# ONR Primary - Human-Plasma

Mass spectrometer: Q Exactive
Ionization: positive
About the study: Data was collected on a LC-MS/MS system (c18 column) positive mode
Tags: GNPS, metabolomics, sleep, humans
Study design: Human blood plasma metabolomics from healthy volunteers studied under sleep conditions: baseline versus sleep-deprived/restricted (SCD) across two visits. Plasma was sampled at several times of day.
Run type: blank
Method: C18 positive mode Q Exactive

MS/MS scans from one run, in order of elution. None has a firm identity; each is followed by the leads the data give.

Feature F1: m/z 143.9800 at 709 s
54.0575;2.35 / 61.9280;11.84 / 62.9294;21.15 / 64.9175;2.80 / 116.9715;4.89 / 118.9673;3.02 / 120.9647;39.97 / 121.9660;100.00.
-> Reads as inorganic or metal-containing ion.

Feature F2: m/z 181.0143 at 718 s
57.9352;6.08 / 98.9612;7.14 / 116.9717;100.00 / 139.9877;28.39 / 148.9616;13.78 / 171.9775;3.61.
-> Reads as inorganic or metal-containing ion.

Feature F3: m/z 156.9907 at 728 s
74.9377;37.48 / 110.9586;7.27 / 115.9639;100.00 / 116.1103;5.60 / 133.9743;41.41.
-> Reads as nickel adduct ion (NiC4H7N2O+).

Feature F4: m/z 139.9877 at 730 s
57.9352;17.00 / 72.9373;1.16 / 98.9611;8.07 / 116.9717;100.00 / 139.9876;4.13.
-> Reads as inorganic or metal-containing ion.

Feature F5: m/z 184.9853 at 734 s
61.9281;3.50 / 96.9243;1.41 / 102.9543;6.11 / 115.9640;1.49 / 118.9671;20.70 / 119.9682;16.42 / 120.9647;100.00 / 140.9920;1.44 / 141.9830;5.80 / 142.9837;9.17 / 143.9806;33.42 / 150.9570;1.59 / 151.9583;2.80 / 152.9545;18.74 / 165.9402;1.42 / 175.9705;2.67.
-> Reads as inorganic or metal-containing ion.

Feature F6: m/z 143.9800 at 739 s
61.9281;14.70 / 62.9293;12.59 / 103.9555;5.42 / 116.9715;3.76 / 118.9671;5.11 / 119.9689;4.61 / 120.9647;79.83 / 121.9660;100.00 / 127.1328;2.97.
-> Reads as inorganic or metal-containing ion.

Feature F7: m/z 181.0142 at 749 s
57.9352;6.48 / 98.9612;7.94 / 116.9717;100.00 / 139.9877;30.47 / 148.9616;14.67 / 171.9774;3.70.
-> Reads as inorganic or metal-containing ion.

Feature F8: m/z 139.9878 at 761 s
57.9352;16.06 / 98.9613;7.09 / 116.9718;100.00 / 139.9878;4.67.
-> Reads as inorganic or metal-containing ion.

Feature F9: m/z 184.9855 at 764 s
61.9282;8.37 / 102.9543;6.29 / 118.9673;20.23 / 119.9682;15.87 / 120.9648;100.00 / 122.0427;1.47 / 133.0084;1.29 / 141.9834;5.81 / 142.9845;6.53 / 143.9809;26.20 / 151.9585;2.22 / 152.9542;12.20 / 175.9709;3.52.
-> Reads as inorganic or metal-containing ion.

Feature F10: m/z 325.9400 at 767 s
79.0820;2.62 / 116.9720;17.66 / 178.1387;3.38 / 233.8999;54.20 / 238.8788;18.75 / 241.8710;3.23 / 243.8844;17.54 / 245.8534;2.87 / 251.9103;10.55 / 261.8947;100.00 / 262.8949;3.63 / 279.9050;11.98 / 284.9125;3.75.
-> Reads as inorganic or metal-containing ion.

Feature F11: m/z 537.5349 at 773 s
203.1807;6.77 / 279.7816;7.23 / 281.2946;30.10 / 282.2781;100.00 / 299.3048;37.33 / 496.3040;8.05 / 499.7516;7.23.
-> Tentatively N-[2-(hexadecanoylamino)ethyl]hexadecanamide, CCCCCCCCCCCCCCCC(=O)NCCNC(=O)CCCCCCCCCCCCCCC or a related isomer (C34H68N2O2, [M+H]+). Class: Fatty Acyls.
Structure candidates for C34H68N2O2 [M+H]+, most likely first: N-[2-(hexadecanoylamino)ethyl]hexadecanamide, CCCCCCCCCCCCCCCC(=O)NCCNC(=O)CCCCCCCCCCCCCCC: 42%; 2-hexyl-N-[2-(2-hexyldecanoylamino)ethyl]decanamide, CCCCCCCCC(CCCCCC)C(=O)NCCNC(=O)C(CCCCCC)CCCCCCCC: 4%; other: 54%

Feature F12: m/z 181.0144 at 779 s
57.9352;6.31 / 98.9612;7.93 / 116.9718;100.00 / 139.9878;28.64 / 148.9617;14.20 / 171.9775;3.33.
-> Reads as inorganic or metal-containing ion.

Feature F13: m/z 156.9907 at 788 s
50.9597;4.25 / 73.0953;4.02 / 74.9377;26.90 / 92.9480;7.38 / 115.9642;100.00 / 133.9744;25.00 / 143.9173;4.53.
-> Reads as inorganic or metal-containing ion.

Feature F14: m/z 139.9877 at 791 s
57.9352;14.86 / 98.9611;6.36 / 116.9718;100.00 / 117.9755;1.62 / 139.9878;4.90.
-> Reads as inorganic or metal-containing ion.

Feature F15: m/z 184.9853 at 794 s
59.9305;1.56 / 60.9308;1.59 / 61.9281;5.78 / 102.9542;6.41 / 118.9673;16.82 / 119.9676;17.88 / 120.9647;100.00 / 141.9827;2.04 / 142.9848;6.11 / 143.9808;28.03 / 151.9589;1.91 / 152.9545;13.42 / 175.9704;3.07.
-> Reads as inorganic or metal-containing ion.

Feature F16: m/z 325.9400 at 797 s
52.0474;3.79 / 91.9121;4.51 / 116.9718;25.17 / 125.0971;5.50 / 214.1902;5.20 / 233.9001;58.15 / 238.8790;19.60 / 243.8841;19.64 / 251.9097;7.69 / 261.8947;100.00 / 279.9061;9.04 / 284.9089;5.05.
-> Reads as inorganic or metal-containing ion.

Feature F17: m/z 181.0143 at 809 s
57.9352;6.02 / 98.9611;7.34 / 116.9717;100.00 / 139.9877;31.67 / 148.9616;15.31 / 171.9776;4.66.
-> Reads as inorganic or metal-containing ion.

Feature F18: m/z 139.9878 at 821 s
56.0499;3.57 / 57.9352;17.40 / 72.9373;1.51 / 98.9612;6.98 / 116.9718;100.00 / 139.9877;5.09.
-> Reads as inorganic or metal-containing ion.

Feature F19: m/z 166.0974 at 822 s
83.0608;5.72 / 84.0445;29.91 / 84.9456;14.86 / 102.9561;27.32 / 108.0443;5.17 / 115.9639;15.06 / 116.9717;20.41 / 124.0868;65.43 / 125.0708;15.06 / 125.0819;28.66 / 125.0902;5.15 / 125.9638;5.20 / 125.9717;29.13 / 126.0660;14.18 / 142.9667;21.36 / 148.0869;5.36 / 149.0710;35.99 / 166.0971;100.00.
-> Ion C8H12N3O+, likely [M+H]+ of C8H11N3O; structure open. This scan alone may not settle the call.
Structure candidates for C8H11N3O [M+H]+, most likely first: N-(2,4-diaminophenyl)acetamide, CC(=O)Nc1ccc(N)cc1N: 11%; N-(5,6-dimethylpyrimidin-4-yl)acetamide, CC(=O)Nc1ncnc(C)c1C: 8%; CC(=O)Nc1cc(C)cc(N)n1 (in silico): 4%; other: 77%

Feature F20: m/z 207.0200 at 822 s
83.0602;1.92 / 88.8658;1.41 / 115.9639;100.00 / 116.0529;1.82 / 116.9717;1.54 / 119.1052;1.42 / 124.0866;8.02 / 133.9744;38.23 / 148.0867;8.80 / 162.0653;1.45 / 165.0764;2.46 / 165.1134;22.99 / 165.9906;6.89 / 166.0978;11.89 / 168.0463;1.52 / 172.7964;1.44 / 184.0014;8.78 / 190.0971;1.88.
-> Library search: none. Formula: undetermined.

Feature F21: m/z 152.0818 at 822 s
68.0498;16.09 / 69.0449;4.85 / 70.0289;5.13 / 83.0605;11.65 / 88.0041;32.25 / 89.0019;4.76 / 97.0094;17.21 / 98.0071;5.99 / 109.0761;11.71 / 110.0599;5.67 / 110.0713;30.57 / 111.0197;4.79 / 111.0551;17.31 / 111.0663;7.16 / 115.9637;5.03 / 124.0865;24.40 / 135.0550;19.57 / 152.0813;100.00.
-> The ion is C7H10N3O+.

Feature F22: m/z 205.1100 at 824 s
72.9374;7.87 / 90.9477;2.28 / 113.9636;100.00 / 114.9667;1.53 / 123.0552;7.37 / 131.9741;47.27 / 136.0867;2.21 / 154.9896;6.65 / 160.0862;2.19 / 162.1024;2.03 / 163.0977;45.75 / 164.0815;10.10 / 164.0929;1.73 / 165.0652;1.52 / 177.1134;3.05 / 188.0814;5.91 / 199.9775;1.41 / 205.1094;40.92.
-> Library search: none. Formula: undetermined.

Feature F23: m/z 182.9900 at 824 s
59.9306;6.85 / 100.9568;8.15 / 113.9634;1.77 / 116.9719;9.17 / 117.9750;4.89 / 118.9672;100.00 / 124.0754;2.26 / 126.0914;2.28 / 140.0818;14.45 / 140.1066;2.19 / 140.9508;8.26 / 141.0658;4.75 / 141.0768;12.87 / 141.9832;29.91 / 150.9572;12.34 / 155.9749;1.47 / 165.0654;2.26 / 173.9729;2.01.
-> Reads as inorganic or metal-containing ion.

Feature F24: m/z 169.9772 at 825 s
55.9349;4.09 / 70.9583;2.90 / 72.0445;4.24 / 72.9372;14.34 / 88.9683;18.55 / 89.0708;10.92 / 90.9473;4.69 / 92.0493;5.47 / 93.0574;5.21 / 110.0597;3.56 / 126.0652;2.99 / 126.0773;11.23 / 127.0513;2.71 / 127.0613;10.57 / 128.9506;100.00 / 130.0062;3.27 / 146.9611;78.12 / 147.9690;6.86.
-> Reads as inorganic or metal-containing ion.

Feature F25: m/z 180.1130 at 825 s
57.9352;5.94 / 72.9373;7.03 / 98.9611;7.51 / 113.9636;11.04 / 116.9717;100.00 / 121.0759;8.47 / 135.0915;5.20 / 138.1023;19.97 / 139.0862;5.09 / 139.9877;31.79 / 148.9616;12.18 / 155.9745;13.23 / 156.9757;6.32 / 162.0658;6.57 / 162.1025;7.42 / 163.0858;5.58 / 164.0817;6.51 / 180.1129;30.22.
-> Best ion formula, uncertain: C9H14N3O+. This scan alone may not settle the call. Some main peaks are unassigned, so the spectrum may be mixed.
